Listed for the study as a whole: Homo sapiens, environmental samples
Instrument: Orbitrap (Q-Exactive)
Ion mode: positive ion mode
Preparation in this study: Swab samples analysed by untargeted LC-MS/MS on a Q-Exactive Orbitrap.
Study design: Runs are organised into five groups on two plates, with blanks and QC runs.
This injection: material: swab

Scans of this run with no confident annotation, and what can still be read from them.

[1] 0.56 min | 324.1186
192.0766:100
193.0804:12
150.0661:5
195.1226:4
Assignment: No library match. Candidate ion formulas, none certain: C14H18N3O6+ (85% of fragment height). If right, neutral C14H17N3O6, [M+H]+. Under C14H18N3O6+: assigned ions: 192.0766 C9H10N3O2+, 150.0661 C7H8N3O+. Neutral losses: C5H8O4 to 192.0766.

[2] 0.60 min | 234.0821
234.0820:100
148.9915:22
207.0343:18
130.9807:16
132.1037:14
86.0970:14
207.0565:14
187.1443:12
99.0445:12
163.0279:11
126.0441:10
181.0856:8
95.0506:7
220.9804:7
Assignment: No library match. No formula scored well.

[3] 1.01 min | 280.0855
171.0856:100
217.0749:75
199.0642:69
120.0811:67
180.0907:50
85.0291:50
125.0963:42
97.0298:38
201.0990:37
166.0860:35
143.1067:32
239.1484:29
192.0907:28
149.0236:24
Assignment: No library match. No formula scored well. Low-mass fragments fit 120.0811 C8H10N+, 85.0291 C4H5O2+. Commonly read as 120.0811 (phenylalanine immonium), though other structures fit.
